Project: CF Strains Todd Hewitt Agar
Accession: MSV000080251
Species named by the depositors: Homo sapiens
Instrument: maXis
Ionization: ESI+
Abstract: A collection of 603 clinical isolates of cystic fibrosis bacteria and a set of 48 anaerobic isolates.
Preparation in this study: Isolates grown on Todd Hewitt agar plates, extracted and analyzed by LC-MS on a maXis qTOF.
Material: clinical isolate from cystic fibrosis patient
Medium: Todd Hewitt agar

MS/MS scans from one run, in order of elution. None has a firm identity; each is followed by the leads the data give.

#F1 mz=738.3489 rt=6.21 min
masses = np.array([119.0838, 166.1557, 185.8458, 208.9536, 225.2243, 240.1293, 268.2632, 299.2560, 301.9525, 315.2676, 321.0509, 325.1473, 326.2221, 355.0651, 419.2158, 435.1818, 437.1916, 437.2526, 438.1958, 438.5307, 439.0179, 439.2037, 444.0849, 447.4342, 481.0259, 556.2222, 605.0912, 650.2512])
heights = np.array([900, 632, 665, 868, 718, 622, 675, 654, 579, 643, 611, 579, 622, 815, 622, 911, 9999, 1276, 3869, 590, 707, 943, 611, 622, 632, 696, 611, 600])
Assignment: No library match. Ranked ion formulas (unconfirmed): C35H57NNaO12S+, score 0.08.

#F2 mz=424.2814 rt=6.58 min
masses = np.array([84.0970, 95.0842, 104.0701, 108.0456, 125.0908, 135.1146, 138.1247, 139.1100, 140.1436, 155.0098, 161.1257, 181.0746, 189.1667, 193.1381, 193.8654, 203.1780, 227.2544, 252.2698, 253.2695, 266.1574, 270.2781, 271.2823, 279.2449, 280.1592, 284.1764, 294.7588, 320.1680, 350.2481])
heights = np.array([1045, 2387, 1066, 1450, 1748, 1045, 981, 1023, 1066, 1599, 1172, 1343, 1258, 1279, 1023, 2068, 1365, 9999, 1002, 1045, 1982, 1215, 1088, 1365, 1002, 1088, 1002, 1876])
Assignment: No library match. Formula: undetermined. By mass alone: 140.1436 C9H18N+, 104.0701 C4H10NO2+.

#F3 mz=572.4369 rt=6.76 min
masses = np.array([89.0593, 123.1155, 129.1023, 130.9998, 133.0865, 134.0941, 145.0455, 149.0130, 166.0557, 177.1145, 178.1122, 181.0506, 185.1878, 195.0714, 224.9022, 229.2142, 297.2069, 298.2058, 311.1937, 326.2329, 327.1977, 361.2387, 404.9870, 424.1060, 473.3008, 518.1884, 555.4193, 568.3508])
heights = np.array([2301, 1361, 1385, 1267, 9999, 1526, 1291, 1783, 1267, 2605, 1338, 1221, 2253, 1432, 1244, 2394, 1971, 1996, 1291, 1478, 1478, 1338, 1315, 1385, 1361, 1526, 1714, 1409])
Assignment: Ion formula probably C28H62NO10+.

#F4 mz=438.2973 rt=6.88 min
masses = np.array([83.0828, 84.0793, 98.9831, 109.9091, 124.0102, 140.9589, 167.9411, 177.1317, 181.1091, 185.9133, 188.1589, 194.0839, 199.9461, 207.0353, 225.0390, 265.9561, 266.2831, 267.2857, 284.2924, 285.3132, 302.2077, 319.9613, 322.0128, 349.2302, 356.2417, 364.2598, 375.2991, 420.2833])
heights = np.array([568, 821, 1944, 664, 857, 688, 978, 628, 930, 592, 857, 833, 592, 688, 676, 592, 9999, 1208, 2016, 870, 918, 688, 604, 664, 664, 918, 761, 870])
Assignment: Likely the lipid LPE O-16:1 (C21H44NO6P, [M+H]+). Estimated probability 0.81.
Peak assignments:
420.2833: C21H43NO5P+ loss of H2O
364.2598: C18H39NO4P+ loss of C3H6O2
285.3132: C19H41O+ loss of C2H4NO5P
284.2924: C18H38NO+ loss of C3H7O5P
266.2831: C18H36N+ loss of C3H9O6P
140.9589: CH2O6P+
98.9831: H4O4P+
84.0793: C5H10N+

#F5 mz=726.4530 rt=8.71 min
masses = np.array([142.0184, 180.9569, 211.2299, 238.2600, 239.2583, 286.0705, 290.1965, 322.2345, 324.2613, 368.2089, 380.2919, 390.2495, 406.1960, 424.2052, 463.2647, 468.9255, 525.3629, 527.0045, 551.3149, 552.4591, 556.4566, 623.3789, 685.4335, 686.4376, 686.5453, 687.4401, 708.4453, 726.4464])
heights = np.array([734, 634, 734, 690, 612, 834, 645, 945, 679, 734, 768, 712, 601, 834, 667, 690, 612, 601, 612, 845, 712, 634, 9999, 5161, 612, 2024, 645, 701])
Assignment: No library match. Ranked ion formulas (unconfirmed): C37H64N3O11+, score 0.18.

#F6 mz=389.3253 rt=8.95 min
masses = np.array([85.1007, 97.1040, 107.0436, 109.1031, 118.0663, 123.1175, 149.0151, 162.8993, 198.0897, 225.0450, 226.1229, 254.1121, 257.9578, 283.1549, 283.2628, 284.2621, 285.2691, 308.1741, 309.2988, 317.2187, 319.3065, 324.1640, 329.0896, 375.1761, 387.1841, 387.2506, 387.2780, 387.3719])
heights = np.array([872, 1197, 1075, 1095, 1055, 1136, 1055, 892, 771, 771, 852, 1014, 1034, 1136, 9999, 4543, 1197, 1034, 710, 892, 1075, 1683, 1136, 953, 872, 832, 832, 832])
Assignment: C22H45O5+; most likely C22H44O5 as [M+H]+. No structure assigned. Much of the strong signal is not assigned to this ion.

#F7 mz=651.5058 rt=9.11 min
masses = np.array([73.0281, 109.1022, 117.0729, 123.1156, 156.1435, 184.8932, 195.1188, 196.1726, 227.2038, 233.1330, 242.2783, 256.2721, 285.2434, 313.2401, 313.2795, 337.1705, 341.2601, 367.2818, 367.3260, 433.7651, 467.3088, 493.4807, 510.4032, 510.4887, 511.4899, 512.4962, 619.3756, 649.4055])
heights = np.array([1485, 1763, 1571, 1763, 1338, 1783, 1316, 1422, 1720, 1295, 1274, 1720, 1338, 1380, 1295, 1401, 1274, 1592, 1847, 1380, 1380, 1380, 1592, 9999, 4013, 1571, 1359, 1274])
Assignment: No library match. Formula: undetermined. Losses from the precursor: C2H8NO4P to 510.4887. By mass alone: 73.0281 C3H5O2+.

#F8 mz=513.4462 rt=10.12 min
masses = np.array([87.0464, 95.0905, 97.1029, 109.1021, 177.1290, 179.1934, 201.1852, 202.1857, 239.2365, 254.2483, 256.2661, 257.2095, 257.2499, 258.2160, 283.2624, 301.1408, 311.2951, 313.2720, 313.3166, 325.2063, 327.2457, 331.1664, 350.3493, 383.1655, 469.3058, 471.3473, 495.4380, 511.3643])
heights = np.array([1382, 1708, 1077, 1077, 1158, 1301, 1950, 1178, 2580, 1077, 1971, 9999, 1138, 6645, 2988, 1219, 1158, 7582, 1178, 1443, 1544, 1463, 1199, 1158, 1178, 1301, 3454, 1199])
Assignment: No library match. Ranked ion formulas (unconfirmed): C31H62O3P+, score 0.10. By mass alone: 109.1021 C8H13+.

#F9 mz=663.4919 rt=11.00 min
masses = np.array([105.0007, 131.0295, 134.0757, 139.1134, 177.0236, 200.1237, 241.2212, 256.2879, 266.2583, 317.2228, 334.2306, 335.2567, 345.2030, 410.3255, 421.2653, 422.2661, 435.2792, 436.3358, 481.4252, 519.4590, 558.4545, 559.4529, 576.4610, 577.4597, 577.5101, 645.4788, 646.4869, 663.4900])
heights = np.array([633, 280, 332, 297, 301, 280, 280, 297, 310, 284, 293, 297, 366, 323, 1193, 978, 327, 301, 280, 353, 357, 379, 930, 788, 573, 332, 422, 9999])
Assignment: Ion formula probably C36H68N2NaO7+. Estimated probability 0.57.
Possible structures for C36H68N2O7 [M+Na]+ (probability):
CC(C)CCCCCCCCCCCC(=O)OC(CCCCCCCCCCC(C)C)CC(=O)NCC(=O)NC(CO)C(=O)O (0.38)
Topostin D (D640), CCCCCCCCCCCCCC(CC(=O)NCC(=O)NC(CO)C(=O)O)OC(=O)CCCCCCCCCCCC(C)C (0.10)
something else (0.52)
Peak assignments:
663.4900: precursor
645.4788: C36H66N2NaO6+ loss of H2O
577.4597: C34H61N2O5+ loss of C2H7NaO2
559.4529: C32H63O7+ loss of C4H5N2Na
558.4545: C35H60NO4+ loss of CH8NNaO3
436.3358: C24H47NNaO4+
435.2792: C22H40N2NaO5+
421.2653: C21H38N2NaO5+
200.1237: C8H19NNaO3+

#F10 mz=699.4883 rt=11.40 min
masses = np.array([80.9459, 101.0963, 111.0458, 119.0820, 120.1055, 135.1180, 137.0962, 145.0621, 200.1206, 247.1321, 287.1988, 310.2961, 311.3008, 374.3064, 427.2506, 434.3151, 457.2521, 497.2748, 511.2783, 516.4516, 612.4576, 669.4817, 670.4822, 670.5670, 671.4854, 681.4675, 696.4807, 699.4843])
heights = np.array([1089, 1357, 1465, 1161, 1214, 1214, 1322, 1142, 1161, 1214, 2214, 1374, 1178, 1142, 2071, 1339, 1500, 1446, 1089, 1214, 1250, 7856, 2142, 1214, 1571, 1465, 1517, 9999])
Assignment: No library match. Formula: undetermined.

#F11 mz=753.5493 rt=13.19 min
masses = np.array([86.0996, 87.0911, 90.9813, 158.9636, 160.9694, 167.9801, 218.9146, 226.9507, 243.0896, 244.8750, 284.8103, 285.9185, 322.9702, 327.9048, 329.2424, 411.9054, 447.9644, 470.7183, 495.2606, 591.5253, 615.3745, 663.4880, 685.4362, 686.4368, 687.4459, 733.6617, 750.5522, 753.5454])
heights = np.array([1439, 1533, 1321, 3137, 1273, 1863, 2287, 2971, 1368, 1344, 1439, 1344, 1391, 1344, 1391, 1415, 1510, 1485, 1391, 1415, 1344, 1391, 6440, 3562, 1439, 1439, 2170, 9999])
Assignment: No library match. Formula: undetermined. By mass alone: 87.0911 C4H11N2+.
